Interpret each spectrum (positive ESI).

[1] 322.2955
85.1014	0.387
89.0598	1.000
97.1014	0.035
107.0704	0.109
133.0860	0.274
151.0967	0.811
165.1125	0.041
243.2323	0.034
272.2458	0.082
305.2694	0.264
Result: Tentatively 2-[2-(2-undecoxyethoxy)ethoxy]ethanol, CCCCCCCCCCCOCCOCCOCCO or a related isomer (C17H36O4, [M+NH4]+). Likely class: Organooxygen compounds. Estimated probability 0.68. RT 10.7 min.
Annotated peaks: 305.2694 = C17H37O4+ (loss of NH3); 165.1125 = C7H17O4+; 151.0967 = C6H15O4+; 107.0704 = C4H11O3+; 85.1014 = C6H13+
Structure candidates for C17H36O4 [M+NH4]+, most likely first: 2-[2-(2-undecoxyethoxy)ethoxy]ethanol, CCCCCCCCCCCOCCOCCOCCO: 0.68; 2-[2-[2-(9-methyldecoxy)ethoxy]ethoxy]ethanol, CC(C)CCCCCCCCOCCOCCOCCO: 0.07; other: 0.25

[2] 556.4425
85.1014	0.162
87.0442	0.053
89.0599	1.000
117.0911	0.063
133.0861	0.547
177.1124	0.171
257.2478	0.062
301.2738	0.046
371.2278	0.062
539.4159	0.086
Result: Tentatively Octaethylene glycol monododecyl ether, CCCCCCCCCCCCOCCOCCOCCOCCOCCOCCOCCOCCO or a related isomer (C28H58O9, [M+NH4]+). Likely class: Organooxygen compounds. Estimated probability 0.58. RT 10.9 min.
Annotated peaks: 539.4159 = C28H59O9+ (loss of NH3); 371.2278 = C16H35O9+; 301.2738 = C18H37O3+; 257.2478 = C16H33O2+; 177.1124 = C8H17O4+; 133.0861 = C6H13O3+; 117.0911 = C6H13O2+; 89.0599 = C4H9O2+; 87.0442 = C4H7O2+; 85.1014 = C6H13+
Structure candidates for C28H58O9 [M+NH4]+, most likely first: Octaethylene glycol monododecyl ether, CCCCCCCCCCCCOCCOCCOCCOCCOCCOCCOCCOCCO: 0.58; other: 0.42

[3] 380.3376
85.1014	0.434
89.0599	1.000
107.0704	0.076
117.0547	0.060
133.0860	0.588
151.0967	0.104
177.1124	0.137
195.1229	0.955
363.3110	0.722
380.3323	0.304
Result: Likely 3,6,9,12-Tetraoxatetracosan-1-ol, CCCCCCCCCCCCOCCOCCOCCOCCO or a close isomer (C20H42O5, [M+NH4]+). Likely class: Organooxygen compounds. Estimated probability 0.83. RT 10.7 min.
Annotated peaks: 363.3110 = C20H43O5+ (loss of NH3); 195.1229 = C8H19O5+; 151.0967 = C6H15O4+; 117.0547 = C5H9O3+; 107.0704 = C4H11O3+; 85.1014 = C6H13+
Structure candidates for C20H42O5 [M+NH4]+, most likely first: 3,6,9,12-Tetraoxatetracosan-1-ol, CCCCCCCCCCCCOCCOCCOCCOCCO: 0.83; 2-[2-[2-[2-(3-methylundecoxy)ethoxy]ethoxy]ethoxy]ethanol, CCCCCCCCC(C)CCOCCOCCOCCOCCO: 0.06; other: 0.11

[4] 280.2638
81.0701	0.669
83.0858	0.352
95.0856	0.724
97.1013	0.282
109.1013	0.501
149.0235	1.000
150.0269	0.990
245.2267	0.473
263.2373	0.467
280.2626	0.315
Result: The ion is C18H34NO+. Likely class: Fatty Acyls. Estimated probability 0.97. RT 10.7 min.
Annotated peaks: 280.2626 = precursor; 263.2373 = C18H31O+ (loss of NH3); 245.2267 = C18H29+ (loss of H2O + NH3); 109.1013 = C8H13+; 97.1013 = C7H13+; 95.0856 = C7H11+; 83.0858 = C6H11+; 81.0701 = C6H9+

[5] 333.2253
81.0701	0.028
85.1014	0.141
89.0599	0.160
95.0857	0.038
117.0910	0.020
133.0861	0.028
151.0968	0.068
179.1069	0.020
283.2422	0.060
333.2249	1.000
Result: By mass alone: 151.0968 C6H15O4+, 133.0861 C6H13O3+, 117.0910 C6H13O2+, 95.0857 C7H11+, 89.0599 C4H9O2+, 85.1014 C6H13+, 81.0701 C6H9+. Commonly read as 133.0861 (polyethylene glycol unit), 89.0599 (polyethylene glycol unit), though other structures fit. RT 11.2 min.

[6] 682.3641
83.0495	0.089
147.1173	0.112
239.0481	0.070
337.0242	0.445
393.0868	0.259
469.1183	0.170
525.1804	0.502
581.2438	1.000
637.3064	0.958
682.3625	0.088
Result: Precursor loses C2H7N to 637.3064. By mass alone: 147.1173 C11H15+, 83.0495 C5H7O+. Formula candidates: C44H48N3O4+ 0.10. RT 11.1 min.

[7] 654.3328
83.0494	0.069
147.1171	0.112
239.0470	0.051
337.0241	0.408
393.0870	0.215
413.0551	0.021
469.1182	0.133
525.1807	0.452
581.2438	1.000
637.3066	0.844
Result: Tentatively CC(C)(C)c1ccc(OP2(=O)OCC3(CO2)COP(=O)(Oc2ccc(C(C)(C)C)cc2C(C)(C)C)OC3)c(C(C)(C)C)c1 (C33H50O8P2, [M+NH4]+). Likely class: Organic phosphoric acids and derivatives. Estimated probability 0.66. RT 11.1 min.
Annotated peaks: 637.3066 = C33H51O8P2+ (loss of NH3); 581.2438 = C29H43O8P2+ (loss of C4H11N); 525.1807 = C25H35O8P2+; 469.1182 = C21H27O8P2+; 393.0870 = C15H23O8P2+; 337.0241 = C11H15O8P2+; 239.0470 = C11H12O4P+; 147.1171 = C11H15+; 83.0494 = C5H7O+
Structure candidates for C33H50O8P2 [M+NH4]+, most likely first: CC(C)(C)c1ccc(OP2(=O)OCC3(CO2)COP(=O)(Oc2ccc(C(C)(C)C)cc2C(C)(C)C)OC3)c(C(C)(C)C)c1: 0.66; other: 0.34

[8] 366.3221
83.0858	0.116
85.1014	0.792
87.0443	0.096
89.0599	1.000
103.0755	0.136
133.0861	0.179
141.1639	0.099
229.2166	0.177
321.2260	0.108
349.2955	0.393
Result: Precursor loses NH3 to 349.2955. By mass alone: 141.1639 C10H21+, 133.0861 C6H13O3+, 103.0755 C5H11O2+, 89.0599 C4H9O2+, 87.0443 C4H7O2+, 85.1014 C6H13+, 83.0858 C6H11+. Commonly read as 133.0861 (polyethylene glycol unit), 89.0599 (polyethylene glycol unit), though other structures fit. RT 10.7 min.

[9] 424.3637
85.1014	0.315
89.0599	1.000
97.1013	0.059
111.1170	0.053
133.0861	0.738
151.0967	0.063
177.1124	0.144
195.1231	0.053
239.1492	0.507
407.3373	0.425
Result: Likely Laureth-5, CCCCCCCCCCCCOCCOCCOCCOCCOCCO or a close isomer (C22H46O6, [M+NH4]+). Likely class: Organooxygen compounds. Estimated probability 0.81. RT 10.7 min.
Annotated peaks: 407.3373 = C22H47O6+ (loss of NH3); 239.1492 = C10H23O6+; 195.1231 = C8H19O5+; 151.0967 = C6H15O4+; 111.1170 = C8H15+; 97.1013 = C7H13+; 85.1014 = C6H13+
Structure candidates for C22H46O6 [M+NH4]+, most likely first: Laureth-5, CCCCCCCCCCCCOCCOCCOCCOCCOCCO: 0.81; other: 0.19

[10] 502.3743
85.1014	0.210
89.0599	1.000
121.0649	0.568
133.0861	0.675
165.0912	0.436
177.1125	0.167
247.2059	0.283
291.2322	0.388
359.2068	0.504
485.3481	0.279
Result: Tentatively CCCCCCCCCc1ccc(OCCOCCOCCOCCOCCOCCO)cc1 or a related isomer (C27H48O7, [M+NH4]+). Likely class: Benzene and substituted derivatives. Estimated probability 0.51. RT 10.8 min.
Annotated peaks: 485.3481 = C27H49O7+ (loss of NH3); 359.2068 = C18H31O7+; 247.2059 = C17H27O+; 165.0912 = C10H13O2+; 121.0649 = C8H9O+; 85.1014 = C6H13+
Structure candidates for C27H48O7 [M+NH4]+, most likely first: CCCCCCC(C)(C)c1ccc(OCCOCCOCCOCCOCCOCCO)cc1: 0.21; CCCCCCCCCc1ccc(OCCOCCOCCOCCOCCOCCO)cc1: 0.14; other: 0.65

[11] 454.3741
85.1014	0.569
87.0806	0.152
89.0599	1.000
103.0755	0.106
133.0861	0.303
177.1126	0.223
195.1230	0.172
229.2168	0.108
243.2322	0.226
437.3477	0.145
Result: Tentatively CCCCCCCCCCCOCCOCCOCCOCCOCCOCCO or a related isomer (C23H48O7, [M+NH4]+). Likely class: Organooxygen compounds. Estimated probability 0.59. RT 10.7 min.
Annotated peaks: 437.3477 = C23H49O7+ (loss of NH3); 243.2322 = C15H31O2+; 229.2168 = C14H29O2+; 195.1230 = C8H19O5+; 177.1126 = C8H17O4+; 133.0861 = C6H13O3+; 103.0755 = C5H11O2+; 89.0599 = C4H9O2+; 87.0806 = C5H11O+; 85.1014 = C6H13+
Structure candidates for C23H48O7 [M+NH4]+, most likely first: CCCCCCCCCCCOCCOCCOCCOCCOCCOCCO: 0.59; other: 0.41

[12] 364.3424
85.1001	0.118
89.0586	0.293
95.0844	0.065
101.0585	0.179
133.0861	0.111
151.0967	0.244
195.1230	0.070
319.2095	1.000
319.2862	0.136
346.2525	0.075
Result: Ion formula probably C20H46NO4+. This scan alone may not settle the call. RT 10.8 min.

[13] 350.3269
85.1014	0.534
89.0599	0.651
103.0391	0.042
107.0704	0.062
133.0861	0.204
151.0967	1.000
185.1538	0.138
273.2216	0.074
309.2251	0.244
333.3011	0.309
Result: Tentatively 2-[2-(2-tridecoxyethoxy)ethoxy]ethanol, CCCCCCCCCCCCCOCCOCCOCCO or a related isomer (C19H40O4, [M+NH4]+). Likely class: Organooxygen compounds. Estimated probability 0.56. RT 10.9 min.
Annotated peaks: 333.3011 = C19H41O4+ (loss of NH3); 185.1538 = C11H21O2+; 151.0967 = C6H15O4+; 107.0704 = C4H11O3+; 103.0391 = C4H7O3+; 85.1014 = C6H13+
Structure candidates for C19H40O4 [M+NH4]+, most likely first: 2-[2-(2-tridecoxyethoxy)ethoxy]ethanol, CCCCCCCCCCCCCOCCOCCOCCO: 0.56; other: 0.44

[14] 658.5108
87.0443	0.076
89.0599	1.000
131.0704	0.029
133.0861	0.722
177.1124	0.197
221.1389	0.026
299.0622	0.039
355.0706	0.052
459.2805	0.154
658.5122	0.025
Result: C33H72NO11+; most likely C33H68O11 as [M+NH4]+. No structure assigned. Likely class: Organooxygen compounds. Estimated probability 0.78. RT 11.1 min.
Annotated peaks: 658.5122 = precursor; 459.2805 = C20H43O11+; 177.1124 = C8H17O4+; 133.0861 = C6H13O3+; 89.0599 = C4H9O2+; 87.0443 = C4H7O2+
Structure candidates for C33H68O11 [M+NH4]+, most likely first: C13-Alcohol-10-ethoxylate, CCCCCCCCCCCCCOCCOCCOCCOCCOCCOCCOCCOCCOCCOCCO: 0.23; CCCCCCCCCCCC(C)OCCOCCOCCOCCOCCOCCOCCOCCOCCOCCO: 0.20; CC(C)CCCCCCCCCCOCCOCCOCCOCCOCCOCCOCCOCCOCCOCCO: 0.05; other: 0.52

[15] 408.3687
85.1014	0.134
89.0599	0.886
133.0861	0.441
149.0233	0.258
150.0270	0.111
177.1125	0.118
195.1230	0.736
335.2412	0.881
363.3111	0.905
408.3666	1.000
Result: Tentatively 2-[2-[2-(2-tetradecoxyethoxy)ethoxy]ethoxy]ethanol, CCCCCCCCCCCCCCOCCOCCOCCOCCO or a related isomer (C22H46O5, [M+NH4]+). Estimated probability 0.51. RT 11.0 min.
Annotated peaks: 408.3666 = precursor; 363.3111 = C20H43O5+ (loss of C2H7N); 195.1230 = C8H19O5+; 85.1014 = C6H13+
Structure candidates for C22H46O5 [M+NH4]+, most likely first: 2-[2-[2-(2-tetradecoxyethoxy)ethoxy]ethoxy]ethanol, CCCCCCCCCCCCCCOCCOCCOCCOCCO: 0.30; other: 0.70

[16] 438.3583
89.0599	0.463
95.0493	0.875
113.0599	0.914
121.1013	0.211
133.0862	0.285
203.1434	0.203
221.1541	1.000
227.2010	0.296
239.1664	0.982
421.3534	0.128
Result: Ion formula probably C26H48NO4+. Estimated probability 0.66. RT 11.1 min.
Annotated peaks: 239.1664 = C17H21N+•; 227.2010 = C14H27O2+; 221.1541 = C14H21O2+; 203.1434 = C14H19O+; 121.1013 = C9H13+; 113.0599 = C6H9O2+; 95.0493 = C6H7O+

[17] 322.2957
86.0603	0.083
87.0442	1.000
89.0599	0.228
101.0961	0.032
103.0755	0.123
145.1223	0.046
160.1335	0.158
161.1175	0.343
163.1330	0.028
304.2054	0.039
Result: C17H40NO4+; most likely C17H36O4 as [M+NH4]+. No structure assigned. This scan alone may not settle the call. Estimated probability 0.84. RT 11.2 min.
Annotated peaks: 161.1175 = C8H17O3+; 160.1335 = C8H18NO2+; 145.1223 = C8H17O2+; 103.0755 = C5H11O2+; 87.0442 = C4H7O2+

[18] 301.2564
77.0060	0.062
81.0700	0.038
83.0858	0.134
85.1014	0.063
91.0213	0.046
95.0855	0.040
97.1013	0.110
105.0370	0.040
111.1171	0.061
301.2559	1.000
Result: C18H37OS+; most likely C18H36OS as [M+H]+. No structure assigned. Estimated probability 0.75. RT 11.2 min.
Annotated peaks: 301.2559 = precursor; 111.1171 = C8H15+; 105.0370 = C4H9OS+; 97.1013 = C7H13+; 95.0855 = C7H11+; 91.0213 = C3H7OS+; 85.1014 = C6H13+; 83.0858 = C6H11+; 81.0700 = C6H9+; 77.0060 = C2H5OS+

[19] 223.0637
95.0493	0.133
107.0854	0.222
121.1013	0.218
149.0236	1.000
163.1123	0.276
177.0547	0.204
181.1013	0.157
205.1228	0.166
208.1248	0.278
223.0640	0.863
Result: By mass alone: 107.0854 C8H11+, 95.0493 C6H7O+. RT 11.0 min.

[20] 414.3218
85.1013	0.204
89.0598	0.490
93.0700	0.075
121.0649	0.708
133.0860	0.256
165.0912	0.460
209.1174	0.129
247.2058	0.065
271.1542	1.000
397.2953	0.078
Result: C23H44NO5+; most likely C23H40O5 as [M+NH4]+. No structure assigned. Estimated probability 1.00. RT 10.8 min.
Annotated peaks: 397.2953 = C23H41O5+ (loss of NH3); 271.1542 = C14H23O5+; 209.1174 = C12H17O3+; 165.0912 = C10H13O2+; 121.0649 = C8H9O+; 93.0700 = C7H9+; 85.1013 = C6H13+
Structure candidates for C23H40O5 [M+NH4]+, most likely first: CCCCCCC(C)(C)c1ccc(OCCOCCOCCOCCO)cc1: 0.30; other: 0.70

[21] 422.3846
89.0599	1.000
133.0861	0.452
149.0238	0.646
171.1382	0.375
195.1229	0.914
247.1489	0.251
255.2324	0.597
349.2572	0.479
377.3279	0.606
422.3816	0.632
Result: Precursor loses C2H7N to 377.3279. By mass alone: 171.1382 C10H19O2+, 133.0861 C6H13O3+, 89.0599 C4H9O2+. Commonly read as 133.0861 (polyethylene glycol unit), 89.0599 (polyethylene glycol unit), though other structures fit. RT 11.2 min.

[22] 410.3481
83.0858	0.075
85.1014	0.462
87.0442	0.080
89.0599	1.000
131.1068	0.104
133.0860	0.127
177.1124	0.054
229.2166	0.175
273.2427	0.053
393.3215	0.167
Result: Tentatively 2-[2-[2-[2-(2-undecoxyethoxy)ethoxy]ethoxy]ethoxy]ethanol, CCCCCCCCCCCOCCOCCOCCOCCOCCO or a related isomer (C21H44O6, [M+NH4]+). Likely class: Organooxygen compounds. Estimated probability 0.51. RT 10.7 min.
Annotated peaks: 393.3215 = C21H45O6+ (loss of NH3); 131.1068 = C7H15O2+; 87.0442 = C4H7O2+; 85.1014 = C6H13+; 83.0858 = C6H11+

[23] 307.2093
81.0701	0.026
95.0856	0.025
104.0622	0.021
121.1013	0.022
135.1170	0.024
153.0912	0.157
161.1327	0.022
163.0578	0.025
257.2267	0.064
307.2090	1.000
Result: By mass alone: 161.1327 C12H17+, 135.1170 C10H15+, 121.1013 C9H13+, 95.0856 C7H11+, 81.0701 C6H9+. RT 10.9 min.

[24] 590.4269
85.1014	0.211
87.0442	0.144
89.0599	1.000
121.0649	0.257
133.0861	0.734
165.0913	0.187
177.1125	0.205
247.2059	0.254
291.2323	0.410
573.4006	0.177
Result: Tentatively CCCCCCCCCc1ccc(OCCOCCOCCOCCOCCOCCOCCOCCO)cc1 or a related isomer (C31H56O9, [M+NH4]+). Likely class: Phenol ethers. Estimated probability 0.52. RT 10.8 min.
Annotated peaks: 573.4006 = C31H57O9+ (loss of NH3); 291.2323 = C19H31O2+; 247.2059 = C17H27O+; 165.0913 = C10H13O2+; 121.0649 = C8H9O+; 87.0442 = C4H7O2+; 85.1014 = C6H13+
Structure candidates for C31H56O9 [M+NH4]+, most likely first: CCCCCCCCCc1ccc(OCCOCCOCCOCCOCCOCCOCCOCCO)cc1: 0.30; CCCCCCC(C)(C)c1ccc(OCCOCCOCCOCCOCCOCCOCCOCCO)cc1: 0.20; other: 0.50

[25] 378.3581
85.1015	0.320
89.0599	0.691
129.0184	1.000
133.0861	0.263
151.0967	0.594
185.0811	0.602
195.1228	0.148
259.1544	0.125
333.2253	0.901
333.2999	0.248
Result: Ion formula probably C21H48NO4+. RT 11.0 min.

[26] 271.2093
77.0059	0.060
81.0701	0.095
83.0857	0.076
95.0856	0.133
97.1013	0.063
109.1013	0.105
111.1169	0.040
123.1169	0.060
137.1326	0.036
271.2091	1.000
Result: C16H31OS+; most likely C16H30OS as [M+H]+. No structure assigned. Estimated probability 0.88. RT 10.7 min.
Annotated peaks: 271.2091 = precursor; 137.1326 = C10H17+; 123.1169 = C9H15+; 111.1169 = C8H15+; 109.1013 = C8H13+; 97.1013 = C7H13+; 95.0856 = C7H11+; 83.0857 = C6H11+; 81.0701 = C6H9+; 77.0059 = C2H5OS+

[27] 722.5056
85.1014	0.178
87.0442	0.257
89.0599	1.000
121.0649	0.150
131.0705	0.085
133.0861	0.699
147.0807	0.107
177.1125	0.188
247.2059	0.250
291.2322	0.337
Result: Tentatively CCCCCCCCCc1ccc(OCCOCCOCCOCCOCCOCCOCCOCCOCCOCCOCCO)cc1 or a related isomer (C37H68O12, [M+NH4]+). Likely class: Phenol ethers. Estimated probability 0.52. RT 10.7 min.
Annotated peaks: 291.2322 = C19H31O2+; 247.2059 = C17H27O+; 177.1125 = C8H17O4+; 147.0807 = C10H11O+; 133.0861 = C6H13O3+; 131.0705 = C6H11O3+; 121.0649 = C8H9O+; 89.0599 = C4H9O2+; 87.0442 = C4H7O2+; 85.1014 = C6H13+
Structure candidates for C37H68O12 [M+NH4]+, most likely first: CCCCCCCCCc1ccc(OCCOCCOCCOCCOCCOCCOCCOCCOCCOCCOCCO)cc1: 0.37; CCCCCCC(C)(C)c1ccc(OCCOCCOCCOCCOCCOCCOCCOCCOCCOCCOCCO)cc1: 0.11; CCC(C)CCC(CC)c1ccc(OCCOCCOCCOCCOCCOCCOCCOCCOCCOCCOCCO)cc1: 0.06; other: 0.46

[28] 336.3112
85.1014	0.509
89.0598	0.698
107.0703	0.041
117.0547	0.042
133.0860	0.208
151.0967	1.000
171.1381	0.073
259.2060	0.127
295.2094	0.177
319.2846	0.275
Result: Likely Triethylene Glycol Monododecyl Ether, CCCCCCCCCCCCOCCOCCOCCO or a close isomer (C18H38O4, [M+NH4]+). Likely class: Organooxygen compounds. Estimated probability 0.71. RT 10.7 min.
Annotated peaks: 319.2846 = C18H39O4+ (loss of NH3); 171.1381 = C10H19O2+; 151.0967 = C6H15O4+; 117.0547 = C5H9O3+; 107.0703 = C4H11O3+; 85.1014 = C6H13+
Structure candidates for C18H38O4 [M+NH4]+, most likely first: Triethylene Glycol Monododecyl Ether, CCCCCCCCCCCCOCCOCCOCCO: 0.71; 2-[2-[2-(10-methylundecoxy)ethoxy]ethoxy]ethanol, CC(C)CCCCCCCCCOCCOCCOCCO: 0.06; 2-[2-[2-(3-methylundecoxy)ethoxy]ethoxy]ethanol, CCCCCCCCC(C)CCOCCOCCOCCO: 0.05; 2-[2-[2-(9-methylundecoxy)ethoxy]ethoxy]ethanol, CCC(C)CCCCCCCCOCCOCCOCCO: 0.04; 2-[2-[2-(5-methylundecoxy)ethoxy]ethoxy]ethanol, CCCCCCC(C)CCCCOCCOCCOCCO: 0.03; other: 0.11

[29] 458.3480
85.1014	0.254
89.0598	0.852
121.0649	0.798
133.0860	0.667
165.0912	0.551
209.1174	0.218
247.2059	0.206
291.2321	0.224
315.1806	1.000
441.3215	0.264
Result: Tentatively CCCCCCCCCc1ccc(OCCOCCOCCOCCOCCO)cc1 or a related isomer (C25H44O6, [M+NH4]+). Likely class: Benzene and substituted derivatives. Estimated probability 0.51. RT 10.8 min.
Annotated peaks: 441.3215 = C25H45O6+ (loss of NH3); 315.1806 = C16H27O6+; 247.2059 = C17H27O+; 209.1174 = C12H17O3+; 165.0912 = C10H13O2+; 121.0649 = C8H9O+; 85.1014 = C6H13+
Structure candidates for C25H44O6 [M+NH4]+, most likely first: CCCCCCC(C)(C)c1ccc(OCCOCCOCCOCCOCCO)cc1: 0.28; CCCCCCCCCc1ccc(OCCOCCOCCOCCOCCO)cc1: 0.14; other: 0.58

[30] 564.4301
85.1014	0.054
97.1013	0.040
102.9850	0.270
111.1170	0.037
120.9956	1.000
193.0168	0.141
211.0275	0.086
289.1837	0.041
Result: C30H62NO6S+; most likely C30H58O6S as [M+NH4]+. No structure assigned. Estimated probability 0.83. RT 11.2 min.
Annotated peaks: 289.1837 = C15H29O3S+; 211.0275 = C6H11O6S+; 193.0168 = C6H9O5S+; 120.9956 = C3H5O3S+; 102.9850 = C3H3O2S+; 97.1013 = C7H13+; 85.1014 = C6H13+
Structure candidates for C30H58O6S [M+NH4]+, most likely first: Propanoic acid, 3,3'-sulfonylbis-, didodecyl ester, CCCCCCCCCCCCOC(=O)CCS(=O)(=O)CCC(=O)OCCCCCCCCCCCC: 0.46; other: 0.54

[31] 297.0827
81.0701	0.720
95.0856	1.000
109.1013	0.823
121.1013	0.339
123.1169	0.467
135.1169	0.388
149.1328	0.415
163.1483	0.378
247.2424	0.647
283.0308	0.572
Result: Likely metal adduct ion. This scan alone may not settle the call. Estimated probability 0.78. RT 11.0 min.

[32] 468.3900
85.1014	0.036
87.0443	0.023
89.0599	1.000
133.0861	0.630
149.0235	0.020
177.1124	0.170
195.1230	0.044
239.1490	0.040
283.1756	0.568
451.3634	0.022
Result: C24H54NO7+; most likely C24H50O7 as [M+NH4]+. No structure assigned. Likely class: Organooxygen compounds. Estimated probability 0.84. RT 10.9 min.
Annotated peaks: 283.1756 = C12H27O7+; 239.1490 = C10H23O6+; 195.1230 = C8H19O5+
Structure candidates for C24H50O7 [M+NH4]+, most likely first: Hexaethylene glycol monododecyl ether, CCCCCCCCCCCCOCCOCCOCCOCCOCCOCCO: 0.38; CCCCCCCCCCC(C)OCCOCCOCCOCCOCCOCCO (in silico): 0.05; other: 0.57

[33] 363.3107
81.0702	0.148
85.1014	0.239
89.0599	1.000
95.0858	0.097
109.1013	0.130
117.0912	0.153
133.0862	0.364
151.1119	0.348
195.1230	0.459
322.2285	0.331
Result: Tentatively 3,6,9,12-Tetraoxatetracosan-1-ol, CCCCCCCCCCCCOCCOCCOCCOCCO or a related isomer (C20H42O5, [M+H]+). Likely class: Organooxygen compounds. Estimated probability 0.56. RT 10.9 min.
Annotated peaks: 195.1230 = C8H19O5+; 151.1119 = C10H15O+; 117.0912 = C6H13O2+; 109.1013 = C8H13+; 95.0858 = C7H11+; 85.1014 = C6H13+; 81.0702 = C6H9+
Structure candidates for C20H42O5 [M+H]+, most likely first: 3,6,9,12-Tetraoxatetracosan-1-ol, CCCCCCCCCCCCOCCOCCOCCOCCO: 0.29; 2-[2-[2-[2-(3-methylundecoxy)ethoxy]ethoxy]ethoxy]ethanol, CCCCCCCCC(C)CCOCCOCCOCCOCCO: 0.03; other: 0.68

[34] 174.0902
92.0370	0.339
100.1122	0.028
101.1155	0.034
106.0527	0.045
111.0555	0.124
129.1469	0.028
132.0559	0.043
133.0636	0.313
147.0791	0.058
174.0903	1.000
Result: Precursor loses HCN to 147.0791. By mass alone: 132.0559 C7H6N3+, 100.1122 C6H14N+. RT 11.2 min.

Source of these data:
Source given for the study: environmental samples
Acquired on: Q Exactive
Study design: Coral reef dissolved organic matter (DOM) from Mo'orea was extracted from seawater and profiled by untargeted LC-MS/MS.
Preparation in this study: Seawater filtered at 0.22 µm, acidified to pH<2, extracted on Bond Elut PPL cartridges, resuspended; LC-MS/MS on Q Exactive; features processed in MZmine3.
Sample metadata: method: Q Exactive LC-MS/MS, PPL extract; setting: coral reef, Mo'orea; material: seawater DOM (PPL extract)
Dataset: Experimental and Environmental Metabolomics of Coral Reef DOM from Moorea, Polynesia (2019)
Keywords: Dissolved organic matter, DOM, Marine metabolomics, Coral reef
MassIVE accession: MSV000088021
